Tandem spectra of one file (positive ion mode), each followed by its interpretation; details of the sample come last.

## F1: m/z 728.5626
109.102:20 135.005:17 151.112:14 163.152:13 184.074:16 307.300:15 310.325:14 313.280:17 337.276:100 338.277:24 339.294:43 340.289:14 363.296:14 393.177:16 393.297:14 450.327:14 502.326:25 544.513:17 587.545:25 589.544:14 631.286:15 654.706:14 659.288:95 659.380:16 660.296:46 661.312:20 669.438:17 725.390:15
Tentative composition C41H79NO7P+. Observed at 8.0 min.

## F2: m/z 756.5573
104.109:7 141.132:8 146.985:12[C4H4O4P+] 184.075:100 185.009:8 337.278:7 338.262:8 348.945:6 363.303:8 365.312:7 398.892:7 447.262:6 449.162:7 486.857:8 496.342:7[C24H51NO7P+] 551.504:13 573.493:16[C37H65O4+] 574.505:11 638.778:7 644.006:7 648.001:6 688.782:10 689.545:7 692.731:6 695.584:7 697.489:15 698.484:13 756.561:27[precursor]
Tentative composition C40H80NNaO8P+. Likely class: Glycerophospholipids. (p = 0.79). Observed at 7.2 min.

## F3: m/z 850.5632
168.066:15[C8H10NO3+] 184.081:21 249.028:17[C11H7NO6+•] 268.029:18 296.186:17 380.903:16 479.347:15 502.321:17 502.464:16 534.839:15 577.518:17[C35H70NaO4+] 616.527:15 624.857:25 670.834:18 715.715:22 724.575:17 739.458:17 762.510:15 782.571:100 783.579:34[C44H82NO8P+•] 783.687:25 784.534:16 793.405:15 808.016:16 809.032:16 847.953:17 848.962:17 850.552:21[precursor]
Tentative composition C45H82NNaO10P+. This ion alone may not settle the call. (p = 0.62). Observed at 8.1 min.

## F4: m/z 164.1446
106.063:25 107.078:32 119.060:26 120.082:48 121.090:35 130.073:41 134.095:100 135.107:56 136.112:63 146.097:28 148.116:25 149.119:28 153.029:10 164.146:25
Composition C11H18N+; not identified further. A better scan would help confirm this. Observed at 8.8 min.

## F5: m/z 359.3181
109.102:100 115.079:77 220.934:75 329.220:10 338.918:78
Composition C21H43O4+; not identified further. Observed at 8.5 min.

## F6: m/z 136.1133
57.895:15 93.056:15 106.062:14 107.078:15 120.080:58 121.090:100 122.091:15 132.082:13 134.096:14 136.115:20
Composition C9H14N+; not identified further. A better scan would help confirm this. Observed at 8.4 min.

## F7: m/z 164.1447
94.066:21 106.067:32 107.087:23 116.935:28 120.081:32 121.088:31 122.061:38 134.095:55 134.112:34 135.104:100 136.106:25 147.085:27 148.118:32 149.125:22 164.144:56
C11H18N+; most likely C11H17N as [M+H]+. No structure assigned. Observed at 8.7 min.

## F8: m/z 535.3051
110.100:4 115.036:4 120.970:4 134.989:6 141.163:4 176.994:56[C3H7NaO5P+] 177.997:4 195.006:100 197.016:4 269.042:16 270.043:6 318.086:4 341.308:63[C21H41O3+] 342.307:17 343.317:6 381.298:17[C21H42NaO4+] 382.295:6 403.177:5 443.257:26 444.263:4 445.261:4 461.266:8 473.303:9[C23H47NaO6P+ (CH2O3 lost)] 498.999:4 517.290:10[C24H47NaO8P+ (H2O lost)] 518.297:5 533.351:4 535.304:61[precursor]
Probably LPG 18:0, C24H49O9P, as [M+Na]+. (p = 0.83). Observed at 7.1 min.

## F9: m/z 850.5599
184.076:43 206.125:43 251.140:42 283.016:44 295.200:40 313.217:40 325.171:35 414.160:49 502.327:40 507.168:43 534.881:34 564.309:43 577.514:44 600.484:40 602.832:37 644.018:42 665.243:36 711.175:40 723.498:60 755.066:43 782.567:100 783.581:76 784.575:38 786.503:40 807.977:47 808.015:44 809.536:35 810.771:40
Tentative composition C45H82NNaO10P+. This ion alone may not settle the call. Observed at 8.1 min.

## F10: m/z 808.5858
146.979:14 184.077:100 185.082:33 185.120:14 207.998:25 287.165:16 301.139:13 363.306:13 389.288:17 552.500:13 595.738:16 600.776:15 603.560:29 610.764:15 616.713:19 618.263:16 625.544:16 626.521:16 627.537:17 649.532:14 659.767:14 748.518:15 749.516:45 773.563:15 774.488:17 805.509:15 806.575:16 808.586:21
Tentative composition C44H84NNaO8P+. This ion alone may not settle the call. Observed at 7.5 min.

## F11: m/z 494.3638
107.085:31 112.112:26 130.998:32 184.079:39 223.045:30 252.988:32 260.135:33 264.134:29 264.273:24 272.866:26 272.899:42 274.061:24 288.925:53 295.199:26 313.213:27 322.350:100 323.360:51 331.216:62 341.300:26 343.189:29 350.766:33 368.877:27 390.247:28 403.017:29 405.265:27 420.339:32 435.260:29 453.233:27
Composition C25H53NO6P+; not identified further. A better scan would help confirm this. Much of the strong signal is not assigned to this ion. Observed at 7.6 min.

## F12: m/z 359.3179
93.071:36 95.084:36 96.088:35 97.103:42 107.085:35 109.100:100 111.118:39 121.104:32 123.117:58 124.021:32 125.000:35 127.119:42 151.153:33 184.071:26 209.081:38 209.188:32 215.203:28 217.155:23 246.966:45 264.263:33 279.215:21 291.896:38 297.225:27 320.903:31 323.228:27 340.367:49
Tentative composition C21H43O4+. Much of the strong signal is not assigned to this ion. Observed at 8.3 min.

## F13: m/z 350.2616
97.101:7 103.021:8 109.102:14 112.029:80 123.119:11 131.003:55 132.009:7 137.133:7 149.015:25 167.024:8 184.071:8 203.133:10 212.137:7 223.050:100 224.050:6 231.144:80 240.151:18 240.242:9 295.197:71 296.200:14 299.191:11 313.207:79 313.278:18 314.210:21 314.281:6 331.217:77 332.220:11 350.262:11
Unassigned. Observed at 7.6 min.

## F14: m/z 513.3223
98.984:8[H4O4P+] 104.108:7 125.029:4 136.997:4 138.138:4 155.013:12 155.037:5 156.012:4 173.023:12[C3H10O6P+] 174.024:4 176.994:6 229.057:4 247.056:6 267.271:6 268.287:4 286.276:4 290.935:4 332.228:5 341.308:100[C21H41O3+] 342.312:32 343.313:9 368.881:4 379.336:4[C21H48O3P+] 386.032:4 387.856:4 392.909:5 433.033:4 510.573:4
Tentatively the lipid LPG 18:0 (C24H49O9P, [M+H]+). (p = 0.60). Observed at 7.1 min.

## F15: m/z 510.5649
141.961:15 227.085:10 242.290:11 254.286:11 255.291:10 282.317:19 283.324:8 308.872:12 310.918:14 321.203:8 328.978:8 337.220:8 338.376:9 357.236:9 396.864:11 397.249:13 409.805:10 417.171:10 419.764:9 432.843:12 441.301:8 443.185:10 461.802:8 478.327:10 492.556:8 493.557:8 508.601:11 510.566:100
Tentative composition C34H72NO+. Observed at 8.6 min.

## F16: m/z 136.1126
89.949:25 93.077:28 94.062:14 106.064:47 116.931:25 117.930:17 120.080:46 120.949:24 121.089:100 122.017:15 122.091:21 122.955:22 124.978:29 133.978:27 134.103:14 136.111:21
Tentative composition C9H14N+. Observed at 7.2 min.

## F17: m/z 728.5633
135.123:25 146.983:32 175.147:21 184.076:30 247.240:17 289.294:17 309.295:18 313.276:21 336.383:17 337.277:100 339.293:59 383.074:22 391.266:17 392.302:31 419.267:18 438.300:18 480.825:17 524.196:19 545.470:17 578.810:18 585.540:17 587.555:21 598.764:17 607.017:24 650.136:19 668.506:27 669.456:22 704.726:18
C41H79NO7P+; most likely C41H78NO7P as [M+H]+. No structure assigned. Observed at 8.1 min.

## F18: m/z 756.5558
125.003:13 146.982:40[C2H5NaO4P+] 184.075:100 240.241:13 296.200:18 327.291:10[C20H39O3+] 337.274:12 432.814:11 441.251:11 475.802:14 500.338:11[C23H51NO8P+] 501.247:11 551.510:21[C38H65NO+•] 552.509:11 558.810:14 573.475:16 575.513:11 613.250:10 615.569:12[C39H76NaO3+] 615.786:12 620.749:10 644.027:16 654.405:16 694.514:14 696.697:12 697.484:16[C37H71NaO8P+ (C3H9N lost)] 698.473:20[C36H70NNaO8P+ (C4H10 lost)] 756.553:37[precursor]
Tentative composition C40H80NNaO8P+. A better scan would help confirm this. (p = 0.77). Observed at 7.2 min.

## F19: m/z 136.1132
103.060:18 106.065:60[C7H8N+ (C2H6 lost)] 108.075:17 118.065:22 120.081:100[C8H10N+ (CH4 lost)] 121.089:58[C8H11N+•] 122.092:25 123.090:14 134.098:17 136.113:34[precursor]
Composition C9H14N+; not identified further. A better scan would help confirm this. (p = 0.98). Observed at 8.3 min.

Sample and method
Organism or sample type: Homo sapiens
Mass spectrometer: maXis
Study design: Mucus samples from cystic fibrosis patients (paired lung and sinus), non-CF sinusitis patients and healthy controls were profiled by LC-MS/MS. The design allows comparing sample site (lung vs sinus) within patients.
Preparation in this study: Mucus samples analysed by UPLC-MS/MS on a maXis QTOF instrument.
Sample metadata: material: lung mucus (sputum)
Dataset: CF sinusitis samples
Accession: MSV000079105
